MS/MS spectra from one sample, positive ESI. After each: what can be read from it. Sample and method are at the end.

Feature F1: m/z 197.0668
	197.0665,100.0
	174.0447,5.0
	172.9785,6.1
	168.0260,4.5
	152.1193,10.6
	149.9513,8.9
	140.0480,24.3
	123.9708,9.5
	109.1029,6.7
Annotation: Composition C7H9N4O3+; not identified further. This scan alone may not settle the call. RT = 1.6 min

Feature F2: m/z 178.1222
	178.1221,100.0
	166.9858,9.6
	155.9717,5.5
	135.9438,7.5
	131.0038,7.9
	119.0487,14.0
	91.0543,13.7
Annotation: Composition C11H16NO+; not identified further. RT = 1.8 min

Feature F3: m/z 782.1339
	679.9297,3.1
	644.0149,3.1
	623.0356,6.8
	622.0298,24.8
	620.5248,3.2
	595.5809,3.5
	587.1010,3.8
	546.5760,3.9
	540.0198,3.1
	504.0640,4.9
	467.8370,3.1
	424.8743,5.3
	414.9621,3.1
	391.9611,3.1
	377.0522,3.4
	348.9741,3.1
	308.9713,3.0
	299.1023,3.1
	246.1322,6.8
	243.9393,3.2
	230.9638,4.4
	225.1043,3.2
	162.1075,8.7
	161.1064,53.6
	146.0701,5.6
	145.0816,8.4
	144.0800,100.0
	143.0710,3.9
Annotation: Fragments with one fitting formula: 161.1064 C10H13N2+, 144.0800 C10H10N+. RT = 1.9 min

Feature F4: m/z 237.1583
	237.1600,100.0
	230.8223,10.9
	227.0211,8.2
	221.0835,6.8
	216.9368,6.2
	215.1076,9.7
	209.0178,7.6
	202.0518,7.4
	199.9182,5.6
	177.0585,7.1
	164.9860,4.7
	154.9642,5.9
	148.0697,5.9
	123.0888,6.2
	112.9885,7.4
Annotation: Best ion formula, uncertain: C13H21N2O2+. This scan alone may not settle the call. RT = 2.0 min

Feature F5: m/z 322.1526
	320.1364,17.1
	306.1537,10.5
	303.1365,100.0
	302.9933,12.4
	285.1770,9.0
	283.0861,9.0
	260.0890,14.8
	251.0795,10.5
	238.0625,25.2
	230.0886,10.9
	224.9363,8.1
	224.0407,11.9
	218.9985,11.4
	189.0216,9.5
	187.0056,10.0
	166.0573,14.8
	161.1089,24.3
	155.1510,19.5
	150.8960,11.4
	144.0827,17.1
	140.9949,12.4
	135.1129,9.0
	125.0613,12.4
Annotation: Best ion formula, uncertain: C19H20N3O2+. This scan alone may not settle the call. RT = 2.0 min

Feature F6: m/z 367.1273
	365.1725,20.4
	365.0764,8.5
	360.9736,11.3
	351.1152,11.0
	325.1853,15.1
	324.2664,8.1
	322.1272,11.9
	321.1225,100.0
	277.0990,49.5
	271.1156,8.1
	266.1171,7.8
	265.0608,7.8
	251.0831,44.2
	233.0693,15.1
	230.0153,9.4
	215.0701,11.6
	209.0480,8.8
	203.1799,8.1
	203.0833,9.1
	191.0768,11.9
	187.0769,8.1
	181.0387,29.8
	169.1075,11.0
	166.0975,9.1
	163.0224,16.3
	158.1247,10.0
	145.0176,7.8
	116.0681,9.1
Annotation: Best ion formula, uncertain: C20H19N2O5+. This scan alone may not settle the call. RT = 2.2 min

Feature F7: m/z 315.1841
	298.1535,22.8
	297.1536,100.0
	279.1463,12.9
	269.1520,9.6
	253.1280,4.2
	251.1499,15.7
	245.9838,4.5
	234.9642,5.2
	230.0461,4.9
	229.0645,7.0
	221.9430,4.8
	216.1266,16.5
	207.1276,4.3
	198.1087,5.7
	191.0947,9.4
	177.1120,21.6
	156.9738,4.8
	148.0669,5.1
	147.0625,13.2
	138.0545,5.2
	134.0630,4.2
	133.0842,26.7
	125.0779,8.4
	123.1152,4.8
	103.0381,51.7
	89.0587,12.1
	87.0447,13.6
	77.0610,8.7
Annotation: Probably not a sample metabolite as such: magnesium adduct ion, MgC15H31O3S+. Estimated probability 0.50. RT = 2.2 min

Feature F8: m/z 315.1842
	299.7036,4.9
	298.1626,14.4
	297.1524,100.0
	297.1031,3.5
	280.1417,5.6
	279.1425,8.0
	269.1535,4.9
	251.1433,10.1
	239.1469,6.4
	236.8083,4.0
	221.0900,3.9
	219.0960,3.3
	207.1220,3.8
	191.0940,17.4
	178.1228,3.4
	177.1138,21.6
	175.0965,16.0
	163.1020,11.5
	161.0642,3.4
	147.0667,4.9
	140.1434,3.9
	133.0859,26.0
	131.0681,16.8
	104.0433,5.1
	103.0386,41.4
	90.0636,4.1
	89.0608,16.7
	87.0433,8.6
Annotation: Probably not a sample metabolite as such: magnesium adduct ion, MgC15H31O3S+. Estimated probability 0.50. RT = 2.2 min

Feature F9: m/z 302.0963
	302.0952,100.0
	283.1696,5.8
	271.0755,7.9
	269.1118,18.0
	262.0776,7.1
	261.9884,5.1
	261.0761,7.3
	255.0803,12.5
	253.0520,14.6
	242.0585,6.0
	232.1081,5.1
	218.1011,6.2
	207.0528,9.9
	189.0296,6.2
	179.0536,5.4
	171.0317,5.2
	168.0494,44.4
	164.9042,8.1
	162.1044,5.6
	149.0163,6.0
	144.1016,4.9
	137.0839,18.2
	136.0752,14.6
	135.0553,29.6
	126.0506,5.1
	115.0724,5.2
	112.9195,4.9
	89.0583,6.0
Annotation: Best ion formula, uncertain: C15H16N3O2S+. This scan alone may not settle the call. RT = 2.3 min

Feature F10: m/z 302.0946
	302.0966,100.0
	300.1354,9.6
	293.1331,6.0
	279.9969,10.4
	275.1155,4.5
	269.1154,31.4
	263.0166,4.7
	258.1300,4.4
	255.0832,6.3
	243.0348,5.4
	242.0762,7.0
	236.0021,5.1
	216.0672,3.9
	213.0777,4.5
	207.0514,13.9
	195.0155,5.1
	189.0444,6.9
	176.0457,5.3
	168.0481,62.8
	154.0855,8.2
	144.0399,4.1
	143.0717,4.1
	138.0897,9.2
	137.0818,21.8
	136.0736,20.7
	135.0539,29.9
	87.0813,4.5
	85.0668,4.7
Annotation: Best ion formula, uncertain: C15H16N3O2S+. RT = 2.3 min

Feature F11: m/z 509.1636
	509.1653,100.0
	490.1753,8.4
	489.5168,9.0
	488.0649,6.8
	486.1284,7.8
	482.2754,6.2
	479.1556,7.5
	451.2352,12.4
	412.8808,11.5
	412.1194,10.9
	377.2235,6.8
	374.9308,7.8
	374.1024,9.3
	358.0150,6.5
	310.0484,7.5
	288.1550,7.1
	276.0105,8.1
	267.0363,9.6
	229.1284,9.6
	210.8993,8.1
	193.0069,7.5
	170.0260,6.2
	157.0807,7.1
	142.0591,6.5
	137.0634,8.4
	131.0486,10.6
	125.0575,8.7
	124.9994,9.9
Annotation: Best ion formula, uncertain: C22H30NaO12+. This scan alone may not settle the call. RT = 2.3 min

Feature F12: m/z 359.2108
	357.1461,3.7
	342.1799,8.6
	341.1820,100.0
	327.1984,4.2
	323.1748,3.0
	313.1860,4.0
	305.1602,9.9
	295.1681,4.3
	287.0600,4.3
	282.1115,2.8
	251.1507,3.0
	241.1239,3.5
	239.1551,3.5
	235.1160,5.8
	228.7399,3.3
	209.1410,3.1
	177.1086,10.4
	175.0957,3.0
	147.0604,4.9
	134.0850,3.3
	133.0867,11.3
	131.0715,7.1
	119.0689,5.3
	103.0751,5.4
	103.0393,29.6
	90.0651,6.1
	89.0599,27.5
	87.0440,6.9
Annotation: Probably not a sample metabolite as such: magnesium adduct ion, MgC17H35O4S+. Estimated probability 0.81. RT = 2.4 min

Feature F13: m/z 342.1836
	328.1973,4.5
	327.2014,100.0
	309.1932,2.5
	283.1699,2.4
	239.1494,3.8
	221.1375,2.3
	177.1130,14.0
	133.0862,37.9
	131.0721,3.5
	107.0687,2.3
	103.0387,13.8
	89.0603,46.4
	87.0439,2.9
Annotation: Probably not a sample metabolite as such: magnesium adduct ion, MgC18H28N3S+. Estimated probability 0.64. RT = 2.4 min

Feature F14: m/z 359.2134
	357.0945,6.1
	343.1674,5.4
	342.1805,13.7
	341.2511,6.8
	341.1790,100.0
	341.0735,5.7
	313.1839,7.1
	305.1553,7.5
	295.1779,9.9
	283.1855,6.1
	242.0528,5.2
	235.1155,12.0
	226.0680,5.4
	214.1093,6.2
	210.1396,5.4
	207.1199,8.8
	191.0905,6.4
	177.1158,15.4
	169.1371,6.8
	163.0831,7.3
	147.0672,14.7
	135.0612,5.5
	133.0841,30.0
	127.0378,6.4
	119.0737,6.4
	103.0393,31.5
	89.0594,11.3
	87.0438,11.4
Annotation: Fragments with one fitting formula: 103.0393 C4H7O3+, 89.0594 C4H9O2+, 87.0438 C4H7O2+. RT = 2.4 min

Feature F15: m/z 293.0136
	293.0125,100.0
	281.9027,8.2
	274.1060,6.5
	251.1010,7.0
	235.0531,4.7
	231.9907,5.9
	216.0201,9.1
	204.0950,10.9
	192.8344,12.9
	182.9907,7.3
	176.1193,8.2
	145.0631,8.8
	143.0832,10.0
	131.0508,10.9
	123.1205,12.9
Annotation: Composition C9H10N4NaO2S2+; not identified further. This ion alone may not settle the call. RT = 2.5 min

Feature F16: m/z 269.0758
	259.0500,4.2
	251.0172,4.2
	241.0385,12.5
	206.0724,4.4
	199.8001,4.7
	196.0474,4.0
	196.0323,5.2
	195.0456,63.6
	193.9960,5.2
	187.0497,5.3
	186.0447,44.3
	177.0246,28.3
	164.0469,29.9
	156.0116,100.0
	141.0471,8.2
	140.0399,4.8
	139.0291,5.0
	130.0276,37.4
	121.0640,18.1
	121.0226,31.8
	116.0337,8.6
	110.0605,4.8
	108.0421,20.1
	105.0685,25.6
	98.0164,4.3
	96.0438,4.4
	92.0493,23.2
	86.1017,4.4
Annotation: Fragments with one fitting formula: 116.0337 C4H6NO3+, 92.0493 C6H6N+. RT = 2.6 min

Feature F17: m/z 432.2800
	432.2803,37.6 [C18H42NO10+ precursor]
	417.2633,2.5
	416.2581,18.1
	415.2531,100.0 [C18H39O10+ loss of NH3]
	415.1877,2.9
	327.1981,2.6
	221.1363,5.5
	177.1120,20.9 [C8H17O4+ (*CCOCCOCCOCCO)]
	134.0902,2.4
	133.0856,32.9 [C6H13O3+ (*CCOCCOCCO)]
	89.0598,33.7 [C4H9O2+ (*CCOCCO)]
	87.0435,2.2
Annotation: [M+NH4]+ of C18H38O10, probably Nonaethylene glycol, OCCOCCOCCOCCOCCOCCOCCOCCOCCO. Likely class: Organooxygen compounds. Estimated probability 0.87. RT = 2.6 min.
Possible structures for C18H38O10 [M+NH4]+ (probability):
  0.87 Nonaethylene glycol, OCCOCCOCCOCCOCCOCCOCCOCCOCCO
  0.13 none of these

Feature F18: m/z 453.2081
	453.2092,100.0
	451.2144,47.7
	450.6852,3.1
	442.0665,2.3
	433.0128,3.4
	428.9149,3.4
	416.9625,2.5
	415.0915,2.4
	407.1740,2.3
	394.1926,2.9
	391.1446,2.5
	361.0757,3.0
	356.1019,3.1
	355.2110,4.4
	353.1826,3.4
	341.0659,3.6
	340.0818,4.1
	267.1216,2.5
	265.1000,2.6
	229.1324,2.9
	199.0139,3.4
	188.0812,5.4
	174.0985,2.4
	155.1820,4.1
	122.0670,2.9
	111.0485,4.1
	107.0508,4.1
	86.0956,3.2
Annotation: Best ion formula, uncertain: C18H38KO10+. This ion alone may not settle the call. RT = 2.6 min

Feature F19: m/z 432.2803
	432.2797,33.0 [C18H42NO10+ precursor]
	417.2578,2.9
	416.2582,17.5
	415.2533,100.0 [C18H39O10+ loss of NH3]
	371.2285,4.0 [C16H35O9+ (*OCCOCCOCCOCCOCCOCCOCCOCCO)]
	327.2005,3.8
	265.1654,2.7
	221.1373,5.0 [C10H21O5+ (*CCOCCOCCOCCOCCO)]
	178.1156,2.1
	177.1122,13.7 [C8H17O4+ (*CCOCCOCCOCCO)]
	133.0858,38.1 [C6H13O3+ (*CCOCCOCCO)]
	89.0601,36.5 [C4H9O2+ (*CCOCCO)]
Annotation: [M+NH4]+ of C18H38O10, probably Nonaethylene glycol, OCCOCCOCCOCCOCCOCCOCCOCCOCCO. Likely class: Organooxygen compounds. Estimated probability 0.87. RT = 2.6 min.
Possible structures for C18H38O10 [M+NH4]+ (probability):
  0.87 Nonaethylene glycol, OCCOCCOCCOCCOCCOCCOCCOCCOCCO
  0.13 none of these

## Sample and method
Source: Homo sapiens
Acquired on: maXis
Study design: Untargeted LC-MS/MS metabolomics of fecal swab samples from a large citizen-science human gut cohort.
Material: feces
Clinical group: healthy
Extract: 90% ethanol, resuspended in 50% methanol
Dataset: AmericanGut3K dataset
Repository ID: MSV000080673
